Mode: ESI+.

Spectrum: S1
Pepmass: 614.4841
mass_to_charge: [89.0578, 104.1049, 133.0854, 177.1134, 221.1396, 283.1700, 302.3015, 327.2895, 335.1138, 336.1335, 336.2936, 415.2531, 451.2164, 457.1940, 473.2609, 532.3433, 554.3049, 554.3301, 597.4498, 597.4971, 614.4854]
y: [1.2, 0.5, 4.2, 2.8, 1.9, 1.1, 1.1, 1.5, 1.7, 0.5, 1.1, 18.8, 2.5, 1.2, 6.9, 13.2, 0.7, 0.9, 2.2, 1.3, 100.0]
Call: Ion formula probably C31H68NO10+. A better scan would help confirm this. tR 1.9 min.

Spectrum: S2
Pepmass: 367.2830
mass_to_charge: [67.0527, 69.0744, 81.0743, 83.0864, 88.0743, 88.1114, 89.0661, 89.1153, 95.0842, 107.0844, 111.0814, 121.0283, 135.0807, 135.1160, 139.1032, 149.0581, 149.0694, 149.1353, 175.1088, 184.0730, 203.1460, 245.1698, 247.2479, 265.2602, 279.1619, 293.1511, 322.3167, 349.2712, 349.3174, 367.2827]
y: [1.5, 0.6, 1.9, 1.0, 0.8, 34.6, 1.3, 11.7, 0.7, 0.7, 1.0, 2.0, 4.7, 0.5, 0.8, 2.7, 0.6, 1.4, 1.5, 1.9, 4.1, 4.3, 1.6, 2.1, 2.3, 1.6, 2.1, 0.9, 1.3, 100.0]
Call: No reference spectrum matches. No confident formula. Fragments with one fitting formula: 135.0807 C9H11O+, 88.1114 C5H14N+. tR 1.9 min.

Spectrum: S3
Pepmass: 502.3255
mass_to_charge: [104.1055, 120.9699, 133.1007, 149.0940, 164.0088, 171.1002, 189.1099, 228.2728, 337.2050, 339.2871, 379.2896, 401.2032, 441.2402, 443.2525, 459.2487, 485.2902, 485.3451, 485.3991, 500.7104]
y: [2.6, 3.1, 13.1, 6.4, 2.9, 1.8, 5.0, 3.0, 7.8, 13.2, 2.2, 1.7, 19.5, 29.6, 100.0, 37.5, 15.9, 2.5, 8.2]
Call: Ion formula probably C24H50NNaO6P+. A better scan would help confirm this. tR 1.9 min.

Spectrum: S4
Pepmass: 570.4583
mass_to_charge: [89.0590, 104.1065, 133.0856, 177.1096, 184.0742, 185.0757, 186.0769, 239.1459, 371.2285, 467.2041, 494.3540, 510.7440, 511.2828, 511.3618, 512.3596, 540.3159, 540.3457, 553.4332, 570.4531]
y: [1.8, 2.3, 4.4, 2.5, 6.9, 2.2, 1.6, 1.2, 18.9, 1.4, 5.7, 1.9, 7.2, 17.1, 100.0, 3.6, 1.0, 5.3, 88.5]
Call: C29H64NO9+; most likely C29H60O9 as [M+NH4]+. No structure assigned. tR 1.9 min.

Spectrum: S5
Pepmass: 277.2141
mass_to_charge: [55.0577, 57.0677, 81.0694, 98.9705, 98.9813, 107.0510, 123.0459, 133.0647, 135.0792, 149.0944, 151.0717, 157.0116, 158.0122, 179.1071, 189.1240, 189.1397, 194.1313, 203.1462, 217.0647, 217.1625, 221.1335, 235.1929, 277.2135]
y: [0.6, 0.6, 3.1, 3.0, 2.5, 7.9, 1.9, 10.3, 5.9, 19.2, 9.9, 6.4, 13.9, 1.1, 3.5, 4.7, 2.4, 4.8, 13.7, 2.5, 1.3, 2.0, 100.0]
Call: Ion formula probably C16H30NaO2+. Another ion of the same compound would help confirm this. tR 2.1 min.

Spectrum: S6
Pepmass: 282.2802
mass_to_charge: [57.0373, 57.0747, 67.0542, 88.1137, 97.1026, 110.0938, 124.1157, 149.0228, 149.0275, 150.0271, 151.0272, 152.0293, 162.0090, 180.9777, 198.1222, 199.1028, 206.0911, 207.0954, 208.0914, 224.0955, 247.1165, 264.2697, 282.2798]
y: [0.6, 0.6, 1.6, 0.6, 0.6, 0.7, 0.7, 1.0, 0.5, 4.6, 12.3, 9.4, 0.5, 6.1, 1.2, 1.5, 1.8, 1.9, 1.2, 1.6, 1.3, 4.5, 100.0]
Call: Ion formula probably C18H36NO+. tR 2.1 min.

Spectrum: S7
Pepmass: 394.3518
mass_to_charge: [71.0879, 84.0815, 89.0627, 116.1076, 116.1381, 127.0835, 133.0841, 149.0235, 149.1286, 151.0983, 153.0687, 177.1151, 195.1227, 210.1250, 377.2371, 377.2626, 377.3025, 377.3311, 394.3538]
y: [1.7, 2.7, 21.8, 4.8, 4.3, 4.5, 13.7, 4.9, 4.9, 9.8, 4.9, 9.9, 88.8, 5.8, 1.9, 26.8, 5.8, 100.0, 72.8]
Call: Ion formula probably C21H48NO5+. A better scan would help confirm this. tR 2.1 min.

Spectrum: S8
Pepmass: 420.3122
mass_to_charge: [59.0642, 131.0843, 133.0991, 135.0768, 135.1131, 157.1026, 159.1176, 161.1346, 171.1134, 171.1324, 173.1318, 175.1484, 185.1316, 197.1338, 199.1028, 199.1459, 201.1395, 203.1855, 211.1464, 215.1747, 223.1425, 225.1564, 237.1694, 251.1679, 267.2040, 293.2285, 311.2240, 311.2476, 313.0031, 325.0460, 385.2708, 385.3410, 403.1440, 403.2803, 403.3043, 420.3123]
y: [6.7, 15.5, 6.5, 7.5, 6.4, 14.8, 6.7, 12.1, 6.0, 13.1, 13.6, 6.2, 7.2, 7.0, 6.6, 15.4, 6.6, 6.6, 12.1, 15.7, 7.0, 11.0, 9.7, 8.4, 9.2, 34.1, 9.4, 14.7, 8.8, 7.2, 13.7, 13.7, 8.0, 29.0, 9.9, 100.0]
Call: Ion formula C25H42NO4+; adduct and structure open. A better scan would help confirm this. tR 2.1 min.

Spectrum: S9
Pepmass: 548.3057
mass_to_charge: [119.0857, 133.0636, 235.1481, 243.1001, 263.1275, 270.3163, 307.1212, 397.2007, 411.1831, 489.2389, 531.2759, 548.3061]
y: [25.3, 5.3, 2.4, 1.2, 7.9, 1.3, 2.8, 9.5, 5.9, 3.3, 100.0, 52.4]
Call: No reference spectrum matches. Candidate ion formulas, none certain: C30H46NO6S+ (94% of fragment height). Under C30H46NO6S+: peaks explained: 531.2759 C30H43O6S+, 411.1831 C21H31O6S+, 397.2007 C24H29O5+, 263.1275 C15H19O4+, 133.0636 C9H9O+, 119.0857 C9H11+. Neutral losses: NH3 to 531.2759. tR 2.2 min.

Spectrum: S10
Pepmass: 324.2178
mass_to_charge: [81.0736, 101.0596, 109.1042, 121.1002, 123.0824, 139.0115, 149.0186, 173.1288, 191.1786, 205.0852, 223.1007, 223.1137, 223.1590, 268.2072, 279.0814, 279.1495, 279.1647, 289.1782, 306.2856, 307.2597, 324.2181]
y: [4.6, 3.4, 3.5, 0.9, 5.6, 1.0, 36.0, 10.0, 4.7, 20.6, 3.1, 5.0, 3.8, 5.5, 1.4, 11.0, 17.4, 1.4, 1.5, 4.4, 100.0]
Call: Ion formula probably C18H30NO4+. A better scan would help confirm this. tR 2.2 min.

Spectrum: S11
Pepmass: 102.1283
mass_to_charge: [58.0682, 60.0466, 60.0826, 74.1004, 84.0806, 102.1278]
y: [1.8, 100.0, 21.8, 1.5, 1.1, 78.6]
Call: Ion formula probably C6H16N+. tR 2.3 min.

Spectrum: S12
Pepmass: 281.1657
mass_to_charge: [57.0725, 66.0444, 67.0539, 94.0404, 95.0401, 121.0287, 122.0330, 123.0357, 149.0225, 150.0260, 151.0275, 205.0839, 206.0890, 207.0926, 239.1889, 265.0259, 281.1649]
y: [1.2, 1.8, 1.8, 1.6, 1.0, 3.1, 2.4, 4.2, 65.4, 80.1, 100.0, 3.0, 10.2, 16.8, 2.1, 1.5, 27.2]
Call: Ion formula probably C16H23O4+. The selected precursor is its M+2 isotope peak. tR 2.3 min.

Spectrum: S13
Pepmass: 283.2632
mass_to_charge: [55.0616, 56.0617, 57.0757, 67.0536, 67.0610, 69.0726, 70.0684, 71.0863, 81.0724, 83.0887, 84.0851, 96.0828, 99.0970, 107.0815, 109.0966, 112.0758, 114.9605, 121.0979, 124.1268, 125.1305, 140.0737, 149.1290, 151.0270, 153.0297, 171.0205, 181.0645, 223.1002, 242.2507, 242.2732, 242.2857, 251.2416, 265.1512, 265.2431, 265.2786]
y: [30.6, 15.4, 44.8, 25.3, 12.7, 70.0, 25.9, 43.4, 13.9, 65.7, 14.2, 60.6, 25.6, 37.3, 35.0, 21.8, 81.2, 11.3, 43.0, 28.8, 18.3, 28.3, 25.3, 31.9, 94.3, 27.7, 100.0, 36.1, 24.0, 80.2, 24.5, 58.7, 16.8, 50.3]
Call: Ion formula probably C18H35O2+. tR 2.3 min.

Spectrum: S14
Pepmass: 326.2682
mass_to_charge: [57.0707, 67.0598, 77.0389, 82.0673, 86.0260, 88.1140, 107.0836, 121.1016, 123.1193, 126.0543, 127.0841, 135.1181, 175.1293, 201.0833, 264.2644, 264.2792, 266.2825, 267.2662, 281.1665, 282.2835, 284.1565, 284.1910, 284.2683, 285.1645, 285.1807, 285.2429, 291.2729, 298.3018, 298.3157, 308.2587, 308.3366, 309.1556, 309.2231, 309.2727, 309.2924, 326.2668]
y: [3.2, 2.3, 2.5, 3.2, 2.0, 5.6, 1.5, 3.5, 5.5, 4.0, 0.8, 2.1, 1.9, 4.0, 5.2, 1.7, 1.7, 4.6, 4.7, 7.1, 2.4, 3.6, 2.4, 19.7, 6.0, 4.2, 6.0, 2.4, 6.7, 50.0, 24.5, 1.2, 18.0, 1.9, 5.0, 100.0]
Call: Ion formula probably C19H36NO3+. tR 2.3 min.

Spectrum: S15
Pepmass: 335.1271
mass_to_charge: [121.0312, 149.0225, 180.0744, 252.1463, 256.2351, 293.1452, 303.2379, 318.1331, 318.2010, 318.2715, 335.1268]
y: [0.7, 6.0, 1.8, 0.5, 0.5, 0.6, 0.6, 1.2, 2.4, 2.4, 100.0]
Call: Ion formula probably C19H20NaO4+. A better scan would help confirm this. tR 2.3 min.
Fragment ions: m/z 149.0225 C8H5O3+ | m/z 335.1268 precursor

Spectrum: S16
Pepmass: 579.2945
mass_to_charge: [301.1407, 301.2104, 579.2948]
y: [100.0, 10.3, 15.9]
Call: Ion formula probably C32H44NaO8+. tR 2.3 min.
Fragment ions: m/z 301.1407 C16H22NaO4+ | m/z 579.2948 precursor

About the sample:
Species: Mus musculus
Study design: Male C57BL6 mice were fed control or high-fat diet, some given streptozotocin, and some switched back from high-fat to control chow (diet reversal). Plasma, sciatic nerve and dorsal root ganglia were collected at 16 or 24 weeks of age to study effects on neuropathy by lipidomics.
Material: dorsal root ganglia
Treatment: control diet
Time: 16 weeks of age
Strain: C57BL/6
Dataset: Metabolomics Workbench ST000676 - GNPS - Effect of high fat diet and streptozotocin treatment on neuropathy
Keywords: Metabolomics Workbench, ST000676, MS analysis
